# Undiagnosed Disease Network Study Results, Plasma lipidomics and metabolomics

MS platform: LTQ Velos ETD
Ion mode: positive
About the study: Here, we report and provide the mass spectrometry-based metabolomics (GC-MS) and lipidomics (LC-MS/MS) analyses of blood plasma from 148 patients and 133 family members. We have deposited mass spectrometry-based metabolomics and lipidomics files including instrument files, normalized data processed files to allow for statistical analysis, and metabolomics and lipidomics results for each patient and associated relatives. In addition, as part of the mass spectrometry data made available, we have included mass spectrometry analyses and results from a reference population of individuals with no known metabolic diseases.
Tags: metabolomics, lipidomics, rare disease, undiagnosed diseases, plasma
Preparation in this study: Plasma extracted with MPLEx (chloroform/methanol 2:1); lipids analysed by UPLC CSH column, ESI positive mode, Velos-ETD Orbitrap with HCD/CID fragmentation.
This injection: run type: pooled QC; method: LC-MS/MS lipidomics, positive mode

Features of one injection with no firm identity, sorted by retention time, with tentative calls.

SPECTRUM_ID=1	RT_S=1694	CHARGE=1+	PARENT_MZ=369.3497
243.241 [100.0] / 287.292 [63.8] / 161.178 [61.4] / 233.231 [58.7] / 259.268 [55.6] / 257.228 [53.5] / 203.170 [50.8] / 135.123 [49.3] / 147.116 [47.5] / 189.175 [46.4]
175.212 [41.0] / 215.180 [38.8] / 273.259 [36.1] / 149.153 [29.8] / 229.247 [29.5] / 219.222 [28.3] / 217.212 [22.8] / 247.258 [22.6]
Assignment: Ion formula C27H45+; adduct and structure open. This scan alone may not settle the call. Much of the strong signal is not assigned to this ion.

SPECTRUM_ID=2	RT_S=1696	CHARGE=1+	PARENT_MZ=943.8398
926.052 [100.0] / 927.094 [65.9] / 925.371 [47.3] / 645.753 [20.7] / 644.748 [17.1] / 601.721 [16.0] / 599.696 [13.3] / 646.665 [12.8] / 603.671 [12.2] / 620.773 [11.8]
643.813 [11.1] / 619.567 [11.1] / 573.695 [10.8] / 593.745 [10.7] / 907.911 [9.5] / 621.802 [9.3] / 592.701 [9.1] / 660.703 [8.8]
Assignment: Ion formula probably C59H111N2O6+. This ion alone may not settle the call.

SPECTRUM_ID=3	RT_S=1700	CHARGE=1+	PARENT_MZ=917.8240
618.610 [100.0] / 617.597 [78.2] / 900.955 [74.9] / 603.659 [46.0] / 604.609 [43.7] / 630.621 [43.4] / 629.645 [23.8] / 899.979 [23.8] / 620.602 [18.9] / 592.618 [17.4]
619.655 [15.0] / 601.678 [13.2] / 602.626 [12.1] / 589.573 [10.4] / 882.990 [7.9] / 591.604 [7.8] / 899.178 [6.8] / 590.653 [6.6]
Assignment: Ion formula probably C57H109N2O6+. This ion alone may not settle the call.

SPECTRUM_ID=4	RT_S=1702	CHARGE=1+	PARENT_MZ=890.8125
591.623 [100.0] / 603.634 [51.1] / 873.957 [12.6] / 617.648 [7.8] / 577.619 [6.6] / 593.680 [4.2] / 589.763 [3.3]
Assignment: Ion formula C56H108NO6+; adduct and structure open. This scan alone may not settle the call.

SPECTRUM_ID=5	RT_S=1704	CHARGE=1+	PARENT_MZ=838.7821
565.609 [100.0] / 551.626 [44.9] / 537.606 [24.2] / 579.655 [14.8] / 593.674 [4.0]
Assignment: Ion formula probably C52H104NO6+.

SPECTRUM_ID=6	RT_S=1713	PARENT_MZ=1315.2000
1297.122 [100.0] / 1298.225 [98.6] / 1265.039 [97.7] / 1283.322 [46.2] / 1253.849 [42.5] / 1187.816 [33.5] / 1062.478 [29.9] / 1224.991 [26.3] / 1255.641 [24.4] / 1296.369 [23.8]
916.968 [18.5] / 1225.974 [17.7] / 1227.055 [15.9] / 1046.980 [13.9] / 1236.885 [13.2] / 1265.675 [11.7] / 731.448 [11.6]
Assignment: Ion formula probably C90H156NO4+. This ion alone may not settle the call.

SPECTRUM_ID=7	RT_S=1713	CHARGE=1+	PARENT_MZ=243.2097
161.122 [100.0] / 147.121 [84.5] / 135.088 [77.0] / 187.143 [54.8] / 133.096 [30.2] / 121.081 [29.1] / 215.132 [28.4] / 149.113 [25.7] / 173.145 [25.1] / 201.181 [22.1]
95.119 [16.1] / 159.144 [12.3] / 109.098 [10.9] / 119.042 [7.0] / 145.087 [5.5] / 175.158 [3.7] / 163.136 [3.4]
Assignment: Ion formula C18H27+; adduct and structure open. This scan alone may not settle the call. Much of the strong signal is not assigned to this ion.

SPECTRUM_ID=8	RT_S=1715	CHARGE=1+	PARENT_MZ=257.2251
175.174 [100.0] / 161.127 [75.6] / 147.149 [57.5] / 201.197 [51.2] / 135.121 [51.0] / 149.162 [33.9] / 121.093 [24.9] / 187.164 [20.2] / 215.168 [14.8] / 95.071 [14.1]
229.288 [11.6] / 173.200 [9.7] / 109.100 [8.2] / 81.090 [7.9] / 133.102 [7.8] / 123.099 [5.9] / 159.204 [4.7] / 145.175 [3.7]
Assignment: Fragments with one fitting formula: 109.100 C8H13+. No confident formula. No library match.

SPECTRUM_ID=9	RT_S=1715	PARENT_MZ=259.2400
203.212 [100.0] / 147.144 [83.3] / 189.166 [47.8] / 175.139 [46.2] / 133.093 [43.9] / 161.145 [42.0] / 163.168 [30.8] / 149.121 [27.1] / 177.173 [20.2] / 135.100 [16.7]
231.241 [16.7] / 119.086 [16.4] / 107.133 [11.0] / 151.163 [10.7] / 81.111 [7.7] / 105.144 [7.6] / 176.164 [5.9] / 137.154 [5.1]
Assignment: Ion formula C19H31+; adduct and structure open. This scan alone may not settle the call. Much of the strong signal is not assigned to this ion.

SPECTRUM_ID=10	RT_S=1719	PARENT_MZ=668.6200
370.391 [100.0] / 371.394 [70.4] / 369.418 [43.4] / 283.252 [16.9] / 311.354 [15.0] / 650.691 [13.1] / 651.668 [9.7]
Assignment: Ion formula probably C41H82NO5+. This scan alone may not settle the call.

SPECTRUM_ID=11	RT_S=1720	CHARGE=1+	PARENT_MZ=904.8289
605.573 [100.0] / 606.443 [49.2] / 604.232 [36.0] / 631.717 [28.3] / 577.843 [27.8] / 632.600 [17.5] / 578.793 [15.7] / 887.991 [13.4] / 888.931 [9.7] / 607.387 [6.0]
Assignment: Ion formula C57H110NO6+; adduct and structure open.

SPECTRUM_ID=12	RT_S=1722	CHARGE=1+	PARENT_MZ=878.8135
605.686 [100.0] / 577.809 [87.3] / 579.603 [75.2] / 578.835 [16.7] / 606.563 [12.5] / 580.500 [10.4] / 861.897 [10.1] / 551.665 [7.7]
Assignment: Ion formula probably C55H108NO6+. This scan alone may not settle the call.

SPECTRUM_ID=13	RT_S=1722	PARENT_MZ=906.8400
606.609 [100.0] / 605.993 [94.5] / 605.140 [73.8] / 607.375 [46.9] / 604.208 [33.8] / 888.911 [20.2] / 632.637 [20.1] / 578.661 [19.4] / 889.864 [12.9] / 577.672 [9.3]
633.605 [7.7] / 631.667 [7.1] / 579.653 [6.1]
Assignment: Ion formula probably C57H112NO6+. This scan alone may not settle the call. Much of the strong signal is not assigned to this ion.

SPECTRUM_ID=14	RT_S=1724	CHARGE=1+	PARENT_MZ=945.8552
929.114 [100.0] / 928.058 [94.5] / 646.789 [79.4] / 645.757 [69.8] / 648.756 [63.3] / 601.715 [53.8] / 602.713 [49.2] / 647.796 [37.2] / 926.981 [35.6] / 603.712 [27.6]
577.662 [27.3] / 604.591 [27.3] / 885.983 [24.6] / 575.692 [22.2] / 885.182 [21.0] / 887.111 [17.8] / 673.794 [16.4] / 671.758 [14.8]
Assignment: Ion formula probably C59H113N2O6+. This ion alone may not settle the call.

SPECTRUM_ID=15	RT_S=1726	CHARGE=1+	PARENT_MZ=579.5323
579.533 [100.0] (C37H71O4+ (precursor)) / 95.085 [56.0] (C7H11+) / 109.101 [41.4] (C8H13+) / 123.117 [22.7] (C9H15+) / 97.101 [21.0] (C7H13+) / 239.237 [15.5] (C16H31O+) / 137.132 [11.6] (C10H17+) / 111.116 [11.1] (C8H15+) / 267.268 [8.2] (C18H35O+) / 151.148 [4.9] (C11H19+)
125.132 [3.9] (C9H17+) / 96.088 [3.8] / 221.226 [3.4] (C16H29+) / 165.164 [3.4] (C12H21+) / 110.104 [3.2] / 249.257 [2.6] (C18H33+) / 240.240 [1.9] / 124.120 [1.9]
Assignment: Ion formula probably C37H71O4+.

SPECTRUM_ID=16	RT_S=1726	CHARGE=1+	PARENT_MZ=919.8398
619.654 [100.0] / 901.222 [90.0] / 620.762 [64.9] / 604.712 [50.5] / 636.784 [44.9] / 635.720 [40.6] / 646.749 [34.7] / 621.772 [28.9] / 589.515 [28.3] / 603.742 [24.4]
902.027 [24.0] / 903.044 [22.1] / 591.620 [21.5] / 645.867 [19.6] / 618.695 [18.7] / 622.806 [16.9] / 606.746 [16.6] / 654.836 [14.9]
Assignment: Ion formula probably C57H111N2O6+. This ion alone may not settle the call.

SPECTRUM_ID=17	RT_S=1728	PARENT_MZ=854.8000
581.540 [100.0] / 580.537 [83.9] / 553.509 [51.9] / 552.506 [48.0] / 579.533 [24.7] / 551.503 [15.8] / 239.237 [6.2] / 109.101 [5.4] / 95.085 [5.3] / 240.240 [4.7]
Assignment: Fragments with one fitting formula: 109.101 C8H13+, 95.085 C7H11+. No confident formula. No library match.

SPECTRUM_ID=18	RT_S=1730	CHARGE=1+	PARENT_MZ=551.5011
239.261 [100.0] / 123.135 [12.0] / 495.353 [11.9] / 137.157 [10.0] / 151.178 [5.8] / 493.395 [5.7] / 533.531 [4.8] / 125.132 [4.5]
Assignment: Ion formula C35H67O4+; adduct and structure open. This scan alone may not settle the call.

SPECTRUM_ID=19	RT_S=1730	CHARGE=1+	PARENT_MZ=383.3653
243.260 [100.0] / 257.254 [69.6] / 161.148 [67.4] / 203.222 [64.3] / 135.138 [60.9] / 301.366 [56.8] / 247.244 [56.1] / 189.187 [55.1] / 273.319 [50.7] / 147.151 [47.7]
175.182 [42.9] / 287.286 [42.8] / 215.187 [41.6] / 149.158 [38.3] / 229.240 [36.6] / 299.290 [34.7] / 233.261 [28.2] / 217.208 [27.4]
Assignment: Ion formula C28H47+; adduct and structure open. This scan alone may not settle the call. Much of the strong signal is not assigned to this ion.

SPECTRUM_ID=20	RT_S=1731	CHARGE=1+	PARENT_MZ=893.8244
594.603 [100.0] / 592.612 [92.4] / 606.618 [83.2] (C40H80NO2+) / 593.605 [62.7] / 620.655 [50.6] / 605.624 [46.7] (C41H81O2+) / 591.656 [40.6] (C40H83N2+) / 619.603 [24.4] (C41H79O3+) / 876.991 [24.2] / 578.585 [21.5] (C38H76NO2+)
566.623 [20.0] (C38H80NO+) / 577.578 [12.2] / 565.593 [10.0] / 611.596 [8.5] (C39H79O4+) / 875.744 [8.0] / 609.709 [7.1] / 833.553 [3.6] / 634.673 [3.3]
Assignment: Ion formula probably C55H109N2O6+. This ion alone may not settle the call. (p = 0.86)

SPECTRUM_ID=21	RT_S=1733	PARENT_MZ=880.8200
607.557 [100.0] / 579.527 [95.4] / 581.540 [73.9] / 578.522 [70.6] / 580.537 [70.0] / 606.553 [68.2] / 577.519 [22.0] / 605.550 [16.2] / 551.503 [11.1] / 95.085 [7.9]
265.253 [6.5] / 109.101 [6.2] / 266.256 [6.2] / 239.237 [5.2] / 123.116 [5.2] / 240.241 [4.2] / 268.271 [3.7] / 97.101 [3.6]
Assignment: Ion formula C55H108NO6+; adduct and structure open. What was isolated is the M+2 isotope of that ion.

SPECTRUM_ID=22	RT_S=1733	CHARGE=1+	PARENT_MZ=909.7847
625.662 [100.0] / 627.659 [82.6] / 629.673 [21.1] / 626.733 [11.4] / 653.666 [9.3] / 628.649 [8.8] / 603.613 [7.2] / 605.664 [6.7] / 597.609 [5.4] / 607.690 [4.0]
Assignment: Ion formula C57H106NaO6+; adduct and structure open. This scan alone may not settle the call.

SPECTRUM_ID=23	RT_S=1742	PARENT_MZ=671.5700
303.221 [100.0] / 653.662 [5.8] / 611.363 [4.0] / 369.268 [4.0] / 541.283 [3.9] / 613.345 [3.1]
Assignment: Ion formula probably C45H76NaO2+. This scan alone may not settle the call.

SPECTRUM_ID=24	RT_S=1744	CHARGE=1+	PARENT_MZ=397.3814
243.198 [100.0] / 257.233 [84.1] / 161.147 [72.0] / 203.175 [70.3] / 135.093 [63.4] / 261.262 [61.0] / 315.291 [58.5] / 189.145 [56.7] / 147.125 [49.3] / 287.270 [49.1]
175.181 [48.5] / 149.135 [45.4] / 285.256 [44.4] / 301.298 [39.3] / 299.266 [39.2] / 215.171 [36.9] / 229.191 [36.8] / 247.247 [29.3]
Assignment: No confident formula. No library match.

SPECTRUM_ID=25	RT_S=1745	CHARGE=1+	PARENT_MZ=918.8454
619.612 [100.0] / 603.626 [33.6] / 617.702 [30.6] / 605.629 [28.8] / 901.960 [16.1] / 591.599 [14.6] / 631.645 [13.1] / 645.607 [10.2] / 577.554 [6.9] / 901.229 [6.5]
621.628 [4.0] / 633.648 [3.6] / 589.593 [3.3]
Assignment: Ion formula probably C58H112NO6+.
